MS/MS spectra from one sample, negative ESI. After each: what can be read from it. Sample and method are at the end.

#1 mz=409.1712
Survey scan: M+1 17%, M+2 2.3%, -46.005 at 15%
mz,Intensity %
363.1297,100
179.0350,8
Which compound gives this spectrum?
Losses from the precursor: C2H6O to 363.1297. Tentative composition C17H29O11-. A better scan would help confirm this. Retention time: 1599 s. CE 35.

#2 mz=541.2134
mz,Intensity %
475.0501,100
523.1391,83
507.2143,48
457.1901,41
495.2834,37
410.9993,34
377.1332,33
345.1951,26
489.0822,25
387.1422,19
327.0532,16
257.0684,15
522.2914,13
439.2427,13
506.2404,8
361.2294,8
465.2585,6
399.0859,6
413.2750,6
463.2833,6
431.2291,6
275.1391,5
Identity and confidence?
Tentative composition C22H37O15-. A better scan would help confirm this. Much of the strong signal is not assigned to this ion. The spectrum may be mixed. Retention time: 1602 s. CE 35.

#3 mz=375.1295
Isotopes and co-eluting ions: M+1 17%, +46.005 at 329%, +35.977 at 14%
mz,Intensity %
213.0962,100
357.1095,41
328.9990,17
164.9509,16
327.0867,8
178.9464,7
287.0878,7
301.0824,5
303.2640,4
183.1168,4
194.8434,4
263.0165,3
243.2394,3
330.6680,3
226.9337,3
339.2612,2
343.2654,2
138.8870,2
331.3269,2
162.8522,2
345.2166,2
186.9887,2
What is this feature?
Tentative composition C16H23O10-. Retention time: 1603 s. CE 35.

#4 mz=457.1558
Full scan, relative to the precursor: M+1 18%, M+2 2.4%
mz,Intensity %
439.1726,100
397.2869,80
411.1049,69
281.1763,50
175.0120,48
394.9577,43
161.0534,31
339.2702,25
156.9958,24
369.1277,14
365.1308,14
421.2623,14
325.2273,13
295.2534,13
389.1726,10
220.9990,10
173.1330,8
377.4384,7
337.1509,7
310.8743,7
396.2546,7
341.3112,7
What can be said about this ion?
Tentative composition C17H29O14-. A better scan would help confirm this. Much of the strong signal is not assigned to this ion. Retention time: 1608 s. CE 35.

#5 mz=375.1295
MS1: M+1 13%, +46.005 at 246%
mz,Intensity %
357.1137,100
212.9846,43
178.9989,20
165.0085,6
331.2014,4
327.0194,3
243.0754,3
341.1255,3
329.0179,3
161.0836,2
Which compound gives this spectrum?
Tentative composition C16H23O10-. A better scan would help confirm this. Retention time: 1633 s. CE 35.

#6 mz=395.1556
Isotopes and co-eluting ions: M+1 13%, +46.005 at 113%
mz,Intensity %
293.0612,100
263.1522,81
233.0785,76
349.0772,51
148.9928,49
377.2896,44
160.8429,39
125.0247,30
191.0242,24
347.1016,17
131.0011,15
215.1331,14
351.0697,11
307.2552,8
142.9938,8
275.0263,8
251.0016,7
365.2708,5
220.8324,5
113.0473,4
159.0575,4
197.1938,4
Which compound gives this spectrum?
Tentative composition C16H27O11-. Another ion of the same compound would help confirm this. Much of the strong signal is not assigned to this ion. Retention time: 1634 s. CE 35.

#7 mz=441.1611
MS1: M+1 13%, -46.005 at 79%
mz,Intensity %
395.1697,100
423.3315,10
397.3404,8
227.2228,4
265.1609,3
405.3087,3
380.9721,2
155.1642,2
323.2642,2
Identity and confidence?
Tentative composition C17H29O13-. A better scan would help confirm this. Much of the strong signal is not assigned to this ion. Retention time: 1636 s. CE 35.

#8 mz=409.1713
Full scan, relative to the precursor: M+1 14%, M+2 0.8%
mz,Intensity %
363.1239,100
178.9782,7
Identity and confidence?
Ion formula C17H29O11-; adduct and structure open. A better scan would help confirm this. Much of the strong signal is not assigned to this ion. Retention time: 1666 s. CE 35.

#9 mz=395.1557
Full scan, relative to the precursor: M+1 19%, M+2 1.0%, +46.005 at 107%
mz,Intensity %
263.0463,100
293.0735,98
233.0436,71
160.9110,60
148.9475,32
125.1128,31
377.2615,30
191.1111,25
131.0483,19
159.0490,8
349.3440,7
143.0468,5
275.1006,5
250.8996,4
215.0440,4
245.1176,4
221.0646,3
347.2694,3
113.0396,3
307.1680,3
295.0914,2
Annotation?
Tentative composition C16H27O11-. A better scan would help confirm this. Much of the strong signal is not assigned to this ion. Retention time: 1671 s. CE 35.

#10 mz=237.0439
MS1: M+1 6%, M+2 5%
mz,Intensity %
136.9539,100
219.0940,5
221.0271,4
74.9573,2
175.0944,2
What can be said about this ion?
Reads as inorganic or metal-containing ion. Retention time: 1698 s. CE 35.

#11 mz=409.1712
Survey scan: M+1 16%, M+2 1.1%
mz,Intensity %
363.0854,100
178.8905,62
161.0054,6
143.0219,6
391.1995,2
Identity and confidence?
Tentative composition C17H29O11-. A better scan would help confirm this. Much of the strong signal is not assigned to this ion. Retention time: 1706 s. CE 35.

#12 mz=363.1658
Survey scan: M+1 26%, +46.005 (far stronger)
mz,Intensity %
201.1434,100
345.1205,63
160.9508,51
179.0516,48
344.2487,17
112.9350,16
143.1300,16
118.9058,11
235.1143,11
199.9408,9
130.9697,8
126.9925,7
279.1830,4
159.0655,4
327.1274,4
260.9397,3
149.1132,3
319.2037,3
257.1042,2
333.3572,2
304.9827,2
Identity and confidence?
Tentative composition C16H27O9-. Another ion of the same compound would help confirm this. Much of the strong signal is not assigned to this ion. Retention time: 1729 s. CE 35.

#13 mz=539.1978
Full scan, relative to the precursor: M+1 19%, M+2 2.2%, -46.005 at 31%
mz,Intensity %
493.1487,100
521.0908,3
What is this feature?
Tentative composition C22H35O15-. A better scan would help confirm this. Much of the strong signal is not assigned to this ion. Retention time: 1739 s. CE 35.

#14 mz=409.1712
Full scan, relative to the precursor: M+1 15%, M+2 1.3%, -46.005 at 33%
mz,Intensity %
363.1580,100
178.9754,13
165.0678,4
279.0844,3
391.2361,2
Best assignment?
Tentative composition C17H29O11-. A better scan would help confirm this. Much of the strong signal is not assigned to this ion. Retention time: 1741 s. CE 35.

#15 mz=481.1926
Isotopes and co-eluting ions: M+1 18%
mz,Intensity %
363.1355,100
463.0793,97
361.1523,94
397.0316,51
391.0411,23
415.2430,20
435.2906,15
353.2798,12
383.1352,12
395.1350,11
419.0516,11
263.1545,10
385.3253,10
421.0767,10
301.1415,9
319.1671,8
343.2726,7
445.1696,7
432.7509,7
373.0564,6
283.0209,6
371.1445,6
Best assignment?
Tentative composition C20H33O13-. Much of the strong signal is not assigned to this ion. Retention time: 1749 s. CE 35.

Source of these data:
Listed for the study as a whole: Petroselinum crispum, blank sample
Acquired on: LTQ-FT (Thermo Fisher Scientific)
This injection: cultivar: Paramount; treatment: greenhouse grown, 15N labeled; organism: Petroselinum crispum
Study: LC-MS analysis of parsley
Repository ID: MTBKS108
